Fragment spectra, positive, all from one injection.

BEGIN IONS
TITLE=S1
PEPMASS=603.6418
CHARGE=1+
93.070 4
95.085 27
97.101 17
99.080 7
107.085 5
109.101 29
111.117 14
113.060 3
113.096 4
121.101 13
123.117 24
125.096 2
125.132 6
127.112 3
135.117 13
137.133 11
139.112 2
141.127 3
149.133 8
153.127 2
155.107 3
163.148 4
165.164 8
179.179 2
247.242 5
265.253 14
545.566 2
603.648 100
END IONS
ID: Formula candidates: C42H83O+ 0.49. Small ions: 165.164 C12H21+, 163.148 C12H19+, 155.107 C9H15O2+, 153.127 C10H17O+, 149.133 C11H17+, 141.127 C9H17O+, 139.112 C9H15O+, 137.133 C10H17+, 135.117 C10H15+, 127.112 C8H15O+, 125.132 C9H17+, 125.096 C8H13O+, 123.117 C9H15+, 121.101 C9H13+, 113.096 C7H13O+, 113.060 C6H9O2+, 111.117 C8H15+, 109.101 C8H13+, 107.085 C8H11+, 99.080 C6H11O+, 97.101 C7H13+, 95.085 C7H11+, 93.070 C7H9+. RT 4063 s.

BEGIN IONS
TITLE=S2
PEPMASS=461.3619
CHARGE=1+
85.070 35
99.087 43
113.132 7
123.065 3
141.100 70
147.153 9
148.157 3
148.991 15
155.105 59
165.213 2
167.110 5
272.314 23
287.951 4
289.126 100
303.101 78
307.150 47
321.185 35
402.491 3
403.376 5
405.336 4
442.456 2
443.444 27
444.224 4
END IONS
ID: Ion formula C29H49O4+; adduct and structure open. This scan alone may not settle the call. Much of the strong signal is not assigned to this ion. RT 4052 s.

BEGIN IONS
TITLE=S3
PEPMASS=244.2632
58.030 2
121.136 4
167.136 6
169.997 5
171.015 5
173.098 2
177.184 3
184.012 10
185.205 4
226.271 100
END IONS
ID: Ion formula probably C15H34NO+. Much of the strong signal is not assigned to this ion. RT 4067 s.

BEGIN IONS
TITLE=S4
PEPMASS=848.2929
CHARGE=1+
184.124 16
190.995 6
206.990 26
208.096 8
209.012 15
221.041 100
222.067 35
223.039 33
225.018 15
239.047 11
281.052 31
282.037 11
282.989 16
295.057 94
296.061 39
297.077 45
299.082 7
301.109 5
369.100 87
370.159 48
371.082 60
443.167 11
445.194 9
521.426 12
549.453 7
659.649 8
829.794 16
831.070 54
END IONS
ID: Reads as siloxane background ion. This scan alone may not settle the call. (p = 0.93). RT 4041 s.

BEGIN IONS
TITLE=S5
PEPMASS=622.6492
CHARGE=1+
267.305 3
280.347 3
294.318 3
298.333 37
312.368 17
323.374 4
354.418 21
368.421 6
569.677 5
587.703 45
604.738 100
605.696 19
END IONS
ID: Ion formula C41H84NO2+; adduct and structure open. This scan alone may not settle the call. Much of the strong signal is not assigned to this ion. RT 4040 s.

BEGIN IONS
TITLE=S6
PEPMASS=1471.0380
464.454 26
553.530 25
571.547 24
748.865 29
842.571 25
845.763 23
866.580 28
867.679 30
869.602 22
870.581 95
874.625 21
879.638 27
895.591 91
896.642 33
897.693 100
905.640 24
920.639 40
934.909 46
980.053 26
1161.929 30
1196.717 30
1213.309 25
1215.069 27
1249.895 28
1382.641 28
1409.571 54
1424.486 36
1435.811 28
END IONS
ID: Ion formula probably C81H150NO17P2+. Much of the strong signal is not assigned to this ion. RT 4037 s.

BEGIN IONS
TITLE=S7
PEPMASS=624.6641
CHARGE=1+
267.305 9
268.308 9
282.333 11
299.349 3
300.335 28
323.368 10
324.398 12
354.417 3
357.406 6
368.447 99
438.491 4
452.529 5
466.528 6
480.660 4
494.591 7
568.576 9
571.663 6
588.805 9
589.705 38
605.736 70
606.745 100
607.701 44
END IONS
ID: Reads as inorganic or metal-containing ion. This scan alone may not settle the call. (p = 0.75). RT 4066 s.

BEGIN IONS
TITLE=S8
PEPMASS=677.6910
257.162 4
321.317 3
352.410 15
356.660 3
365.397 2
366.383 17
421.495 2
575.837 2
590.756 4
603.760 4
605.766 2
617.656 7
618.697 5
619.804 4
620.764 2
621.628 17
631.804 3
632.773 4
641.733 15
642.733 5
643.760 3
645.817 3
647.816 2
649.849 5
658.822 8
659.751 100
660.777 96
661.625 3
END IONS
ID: Reads as inorganic or metal-containing ion. (p = 0.65). RT 4065 s.

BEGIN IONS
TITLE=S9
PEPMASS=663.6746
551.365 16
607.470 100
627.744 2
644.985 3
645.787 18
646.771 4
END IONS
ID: Ion formula probably C43H87N2O2+. Another ion of the same compound would help confirm this. Much of the strong signal is not assigned to this ion. RT 4038 s.

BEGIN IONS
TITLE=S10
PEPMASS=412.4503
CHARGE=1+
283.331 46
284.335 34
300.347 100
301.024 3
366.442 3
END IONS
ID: Ion formula C27H58NO+; adduct and structure open. This scan alone may not settle the call. Much of the strong signal is not assigned to this ion. RT 4054 s.

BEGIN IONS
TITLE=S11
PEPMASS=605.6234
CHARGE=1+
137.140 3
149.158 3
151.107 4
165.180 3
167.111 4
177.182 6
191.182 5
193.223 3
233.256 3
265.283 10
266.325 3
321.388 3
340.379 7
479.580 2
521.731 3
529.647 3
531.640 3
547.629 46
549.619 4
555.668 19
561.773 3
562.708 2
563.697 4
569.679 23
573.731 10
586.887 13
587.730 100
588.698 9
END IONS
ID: Reads as inorganic or metal-containing ion. (p = 0.65). RT 4058 s.

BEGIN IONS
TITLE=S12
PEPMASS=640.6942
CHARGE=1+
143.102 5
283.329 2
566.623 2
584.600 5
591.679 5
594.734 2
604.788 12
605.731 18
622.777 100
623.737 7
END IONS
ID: Reads as inorganic or metal-containing ion. (p = 0.80). RT 4058 s.

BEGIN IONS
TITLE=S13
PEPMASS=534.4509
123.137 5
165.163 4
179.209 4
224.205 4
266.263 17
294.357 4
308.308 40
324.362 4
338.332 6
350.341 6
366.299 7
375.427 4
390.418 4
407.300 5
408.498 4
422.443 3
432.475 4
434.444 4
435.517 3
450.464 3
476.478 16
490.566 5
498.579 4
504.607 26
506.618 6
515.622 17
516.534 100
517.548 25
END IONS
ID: Ion formula probably C33H60NO4+. RT 4044 s.

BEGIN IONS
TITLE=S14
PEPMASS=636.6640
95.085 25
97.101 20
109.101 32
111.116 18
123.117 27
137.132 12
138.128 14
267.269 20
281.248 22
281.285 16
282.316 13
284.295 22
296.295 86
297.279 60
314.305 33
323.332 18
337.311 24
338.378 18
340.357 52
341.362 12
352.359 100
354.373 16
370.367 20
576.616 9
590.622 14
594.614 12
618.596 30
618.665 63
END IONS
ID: Ion formula probably C42H86NO2+. (p = 0.76). RT 4047 s.
Peak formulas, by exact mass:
- 590.622 C40H80NO+ (C2H6O lost)
- 370.367 C23H48NO2+
- 354.373 C23H48NO+
- 352.359 C23H46NO+
- 340.357 C22H46NO+
- 338.378 C23H48N+
- 337.311 C22H41O2+
- 323.332 C22H43O+
- 314.305 C19H40NO2+
- 297.279 C19H37O2+
- 296.295 C19H38NO+
- 284.295 C18H38NO+
- 282.316 C19H40N+
- 281.285 C19H37O+
- 281.248 C18H33O2+
- 267.269 C18H35O+
- 138.128 C9H16N+
- 137.132 C10H17+
- 123.117 C9H15+
- 111.116 C8H15+
- 109.101 C8H13+
- 97.101 C7H13+
- 95.085 C7H11+

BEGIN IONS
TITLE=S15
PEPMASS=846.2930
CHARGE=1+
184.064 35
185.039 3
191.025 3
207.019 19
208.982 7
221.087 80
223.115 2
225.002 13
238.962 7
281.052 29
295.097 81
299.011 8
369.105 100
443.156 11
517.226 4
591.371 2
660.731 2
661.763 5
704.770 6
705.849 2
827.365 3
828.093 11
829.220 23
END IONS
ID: Reads as siloxane background ion. This scan alone may not settle the call. (p = 0.93). RT 4040 s.

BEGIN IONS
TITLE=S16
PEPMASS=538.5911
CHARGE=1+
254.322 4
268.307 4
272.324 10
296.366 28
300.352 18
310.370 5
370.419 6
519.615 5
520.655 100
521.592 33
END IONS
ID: Reads as inorganic or metal-containing ion. (p = 0.80). RT 4053 s.

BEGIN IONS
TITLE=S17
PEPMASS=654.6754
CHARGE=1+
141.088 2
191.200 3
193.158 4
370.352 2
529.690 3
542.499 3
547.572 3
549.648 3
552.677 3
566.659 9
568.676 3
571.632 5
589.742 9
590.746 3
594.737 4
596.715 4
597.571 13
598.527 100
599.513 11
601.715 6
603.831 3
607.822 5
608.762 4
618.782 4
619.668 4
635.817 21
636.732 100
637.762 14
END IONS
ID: Reads as inorganic or metal-containing ion. (p = 0.65). RT 4035 s.

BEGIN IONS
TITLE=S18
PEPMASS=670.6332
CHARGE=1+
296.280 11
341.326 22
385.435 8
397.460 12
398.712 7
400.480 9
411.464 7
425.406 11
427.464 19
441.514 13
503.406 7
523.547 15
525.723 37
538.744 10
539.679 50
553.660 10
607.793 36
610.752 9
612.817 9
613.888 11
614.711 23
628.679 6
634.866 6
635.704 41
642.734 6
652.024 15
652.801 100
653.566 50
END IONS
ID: Ion formula probably C41H84NO5+. Much of the strong signal is not assigned to this ion. RT 4062 s.

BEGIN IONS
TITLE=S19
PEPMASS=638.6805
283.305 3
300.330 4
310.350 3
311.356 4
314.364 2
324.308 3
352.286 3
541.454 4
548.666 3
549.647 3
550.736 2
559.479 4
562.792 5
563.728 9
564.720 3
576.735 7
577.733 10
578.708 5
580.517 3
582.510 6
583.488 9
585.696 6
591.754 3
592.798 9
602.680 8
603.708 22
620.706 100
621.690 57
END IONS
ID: Ion formula probably C42H88NO2+. Much of the strong signal is not assigned to this ion. RT 4057 s.

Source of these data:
Organism: Homo sapiens
Instrument: LTQ Orbitrap Velos
Run details: material: primary human microvascular endothelial cells; treatment: mock infection; method: lipidomics, positive mode, HSS T3 column, LTQ Orbitrap Velos; time: 24 h; extract: MPLEx chloroform phase (lipids)
Data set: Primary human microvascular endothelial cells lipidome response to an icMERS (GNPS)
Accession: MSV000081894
